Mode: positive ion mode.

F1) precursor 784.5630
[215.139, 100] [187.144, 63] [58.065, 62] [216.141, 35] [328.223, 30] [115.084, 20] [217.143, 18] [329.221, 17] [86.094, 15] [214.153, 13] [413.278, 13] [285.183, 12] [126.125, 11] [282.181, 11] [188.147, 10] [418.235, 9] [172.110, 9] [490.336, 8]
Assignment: Ion formula probably C38H74N9O8+. Estimated probability 0.53. tR 209 s.
Peaks:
282.181: C14H24N3O3+
215.139: C10H19N2O3+
187.144: C9H19N2O2+
58.065: C3H8N+

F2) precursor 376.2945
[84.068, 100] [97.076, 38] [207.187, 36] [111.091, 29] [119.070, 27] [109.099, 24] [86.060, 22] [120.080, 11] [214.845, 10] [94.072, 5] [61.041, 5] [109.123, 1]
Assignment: By mass alone: 119.070 C5H11O3+, 111.091 C6H11N2+, 97.076 C5H9N2+, 86.060 C4H8NO+. tR 210 s.

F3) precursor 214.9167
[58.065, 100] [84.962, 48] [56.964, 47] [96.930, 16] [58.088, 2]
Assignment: Reads as inorganic or metal-containing ion. Estimated probability 0.65. tR 211 s.

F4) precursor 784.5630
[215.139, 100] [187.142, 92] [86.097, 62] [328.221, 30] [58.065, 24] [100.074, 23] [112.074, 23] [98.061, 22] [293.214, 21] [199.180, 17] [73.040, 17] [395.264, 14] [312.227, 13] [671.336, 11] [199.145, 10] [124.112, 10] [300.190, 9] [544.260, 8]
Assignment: Ion formula probably C38H74N9O8+. Estimated probability 0.53. tR 213 s.
Peaks:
293.214: C21H27N+•
215.139: C10H19N2O3+
199.180: C11H23N2O+
199.145: C10H19N2O2+
124.112: C8H14N+
86.097: C5H12N+
73.040: C2H5N2O+
58.065: C3H8N+

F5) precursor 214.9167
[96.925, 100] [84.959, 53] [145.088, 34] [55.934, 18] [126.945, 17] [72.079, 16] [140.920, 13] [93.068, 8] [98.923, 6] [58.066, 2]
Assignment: Reads as inorganic or metal-containing ion. Estimated probability 0.80. tR 214 s.

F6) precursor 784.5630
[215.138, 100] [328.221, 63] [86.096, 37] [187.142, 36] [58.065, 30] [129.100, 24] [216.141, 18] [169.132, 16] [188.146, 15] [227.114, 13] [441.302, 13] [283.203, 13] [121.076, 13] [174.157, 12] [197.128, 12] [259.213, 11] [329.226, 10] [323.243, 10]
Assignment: By mass alone: 86.096 C5H12N+, 58.065 C3H8N+. tR 215 s.

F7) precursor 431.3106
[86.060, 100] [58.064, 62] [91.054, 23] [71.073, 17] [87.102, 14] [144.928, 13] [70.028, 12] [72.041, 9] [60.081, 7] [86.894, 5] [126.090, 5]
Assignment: Tentative formulas, best first: C22H43N2O6+ (score 0.51, explains 69%). Top candidate: [M+H]+ of C22H42N2O6. If C22H43N2O6+: fragment formulas: 91.054 C7H7+, 86.060 C4H8NO+, 70.028 C3H4NO+, 60.081 C3H10N+, 58.064 C3H8N+. tR 215 s.

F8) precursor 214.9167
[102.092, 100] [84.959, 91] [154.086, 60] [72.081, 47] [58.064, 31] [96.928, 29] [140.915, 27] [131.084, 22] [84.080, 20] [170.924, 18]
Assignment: Ion formula C3H2Cl2N2O3P+; adduct and structure open. This scan alone may not settle the call. Much of the strong signal is not assigned to this ion. tR 215 s.

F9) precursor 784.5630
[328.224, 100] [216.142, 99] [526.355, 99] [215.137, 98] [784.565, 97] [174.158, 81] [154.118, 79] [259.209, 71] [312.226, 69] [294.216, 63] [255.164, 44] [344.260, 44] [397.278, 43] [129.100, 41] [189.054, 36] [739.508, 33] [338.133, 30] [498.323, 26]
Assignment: Precursor loses C2H7N to 739.508. tR 216 s.

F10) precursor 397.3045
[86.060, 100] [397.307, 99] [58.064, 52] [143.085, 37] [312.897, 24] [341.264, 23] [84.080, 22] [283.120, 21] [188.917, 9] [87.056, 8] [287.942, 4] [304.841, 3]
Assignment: [M+H]+ of C22H40N2O4; best candidate, uncertain: bis(2,2,6,6-tetramethylpiperidin-4-yl) butanedioate, CC1(C)CC(OC(=O)CCC(=O)OC2CC(C)(C)NC(C)(C)C2)CC(C)(C)N1. Estimated probability 0.53. tR 217 s.
Peaks:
397.307: C22H41N2O4+ (precursor)
143.085: C11H11+
87.056: C3H7N2O+
86.060: C4H8NO+
84.080: C5H10N+
58.064: C3H8N+
Candidates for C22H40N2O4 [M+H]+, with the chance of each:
bis(2,2,6,6-tetramethylpiperidin-4-yl) butanedioate, CC1(C)CC(OC(=O)CCC(=O)OC2CC(C)(C)NC(C)(C)C2)CC(C)(C)N1 0.53
not listed 0.47

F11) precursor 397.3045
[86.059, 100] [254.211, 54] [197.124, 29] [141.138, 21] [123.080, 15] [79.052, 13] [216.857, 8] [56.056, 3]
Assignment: Ion formula probably C22H41N2O4+. This scan alone may not settle the call. Estimated probability 0.70. tR 217 s.
Peaks:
254.211: C15H28NO2+
141.138: C8H17N2+
123.080: C8H11O+
86.059: C4H8NO+

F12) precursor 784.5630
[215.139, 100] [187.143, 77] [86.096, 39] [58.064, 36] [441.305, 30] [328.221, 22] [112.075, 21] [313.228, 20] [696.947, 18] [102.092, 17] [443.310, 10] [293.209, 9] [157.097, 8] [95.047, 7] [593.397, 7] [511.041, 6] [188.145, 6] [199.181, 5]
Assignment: Ion formula probably C38H74N9O8+. Estimated probability 0.53. tR 218 s.
Peaks:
593.397: C25H53N8O8+
215.139: C10H19N2O3+
199.181: C11H23N2O+
187.143: C9H19N2O2+
157.097: C7H13N2O2+
112.075: C6H10NO+
102.092: C5H12NO+
86.096: C5H12N+
58.064: C3H8N+

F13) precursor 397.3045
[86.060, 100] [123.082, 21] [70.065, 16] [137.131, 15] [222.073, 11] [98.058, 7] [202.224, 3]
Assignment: Ion formula probably C22H41N2O4+. Estimated probability 0.71. tR 219 s.
Peaks:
86.060: C4H8NO+
70.065: C4H8N+

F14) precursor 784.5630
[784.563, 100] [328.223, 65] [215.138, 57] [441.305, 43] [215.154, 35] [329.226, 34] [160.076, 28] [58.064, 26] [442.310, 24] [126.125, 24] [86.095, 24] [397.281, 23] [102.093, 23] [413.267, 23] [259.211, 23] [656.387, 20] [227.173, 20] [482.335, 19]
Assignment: By mass alone: 86.095 C5H12N+. tR 220 s.

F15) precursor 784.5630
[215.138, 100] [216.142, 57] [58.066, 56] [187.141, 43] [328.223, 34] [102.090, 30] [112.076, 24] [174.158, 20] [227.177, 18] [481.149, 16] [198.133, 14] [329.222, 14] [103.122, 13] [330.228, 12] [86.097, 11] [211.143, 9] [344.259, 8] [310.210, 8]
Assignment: Ion formula probably C38H74N9O8+. Estimated probability 0.53. tR 220 s.
Peaks:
344.259: C22H34NO2+
329.222: C20H29N2O2+
211.143: C11H19N2O2+
112.076: C6H10NO+
103.122: C5H15N2+
86.097: C5H12N+

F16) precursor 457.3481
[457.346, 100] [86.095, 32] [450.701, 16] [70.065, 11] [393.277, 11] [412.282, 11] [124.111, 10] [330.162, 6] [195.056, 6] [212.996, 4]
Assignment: By mass alone: 124.111 C8H14N+, 70.065 C4H8N+. tR 220 s.

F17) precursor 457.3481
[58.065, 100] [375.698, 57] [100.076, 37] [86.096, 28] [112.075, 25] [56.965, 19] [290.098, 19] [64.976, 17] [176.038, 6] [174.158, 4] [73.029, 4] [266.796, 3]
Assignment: By mass alone: 100.076 C5H10NO+, 86.096 C5H12N+, 58.065 C3H8N+. tR 220 s.

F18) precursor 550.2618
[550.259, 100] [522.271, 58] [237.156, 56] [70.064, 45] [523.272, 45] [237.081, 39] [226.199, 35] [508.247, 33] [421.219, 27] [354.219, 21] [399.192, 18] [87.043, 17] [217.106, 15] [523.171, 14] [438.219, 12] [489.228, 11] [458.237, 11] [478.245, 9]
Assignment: Precursor loses C5H7NO3 to 421.219. By mass alone: 87.043 C4H7O2+. tR 221 s.

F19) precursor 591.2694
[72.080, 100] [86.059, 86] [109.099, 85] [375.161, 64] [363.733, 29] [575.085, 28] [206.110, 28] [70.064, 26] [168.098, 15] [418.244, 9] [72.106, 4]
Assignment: By mass alone: 86.059 C4H8NO+, 72.080 C4H10N+, 70.064 C4H8N+. tR 222 s.

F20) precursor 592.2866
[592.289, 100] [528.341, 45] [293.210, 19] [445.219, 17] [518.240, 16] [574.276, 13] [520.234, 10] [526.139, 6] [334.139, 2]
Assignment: Tentative formulas, best first: C30H46N3O5S2+ (score 0.24, explains 81%). Precursor loses H2O to 574.276. tR 224 s.

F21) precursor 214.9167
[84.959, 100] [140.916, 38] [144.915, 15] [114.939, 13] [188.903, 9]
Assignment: Reads as inorganic or metal-containing ion. Estimated probability 0.65. tR 224 s.

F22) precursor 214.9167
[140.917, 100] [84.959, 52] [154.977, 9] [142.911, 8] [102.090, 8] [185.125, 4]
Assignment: Reads as inorganic or metal-containing ion. Estimated probability 0.80. tR 225 s.

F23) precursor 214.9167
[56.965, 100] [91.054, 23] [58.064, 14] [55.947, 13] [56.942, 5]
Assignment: Reads as inorganic or metal-containing ion. Estimated probability 0.65. tR 225 s.

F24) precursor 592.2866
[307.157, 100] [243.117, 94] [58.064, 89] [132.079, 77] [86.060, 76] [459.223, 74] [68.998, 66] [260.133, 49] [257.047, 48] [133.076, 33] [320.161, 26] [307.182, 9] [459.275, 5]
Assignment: By mass alone: 133.076 C8H9N2+, 86.060 C4H8NO+, 58.064 C3H8N+. tR 226 s.

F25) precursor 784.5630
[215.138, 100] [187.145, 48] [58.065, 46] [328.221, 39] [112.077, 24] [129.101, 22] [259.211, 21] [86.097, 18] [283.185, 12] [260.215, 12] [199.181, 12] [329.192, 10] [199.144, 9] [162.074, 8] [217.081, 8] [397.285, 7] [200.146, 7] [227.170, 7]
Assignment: Ion formula probably C38H74N9O8+. Estimated probability 0.53. tR 227 s.
Peaks:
397.285: C25H37N2O2+
217.081: C8H13N2O5+
215.138: C10H19N2O3+
199.181: C11H23N2O+
199.144: C10H19N2O2+
86.097: C5H12N+
58.065: C3H8N+

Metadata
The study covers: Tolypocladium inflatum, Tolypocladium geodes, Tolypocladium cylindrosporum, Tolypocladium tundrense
Mass spectrometer: 6545 Q-TOF LC/MS
Preparation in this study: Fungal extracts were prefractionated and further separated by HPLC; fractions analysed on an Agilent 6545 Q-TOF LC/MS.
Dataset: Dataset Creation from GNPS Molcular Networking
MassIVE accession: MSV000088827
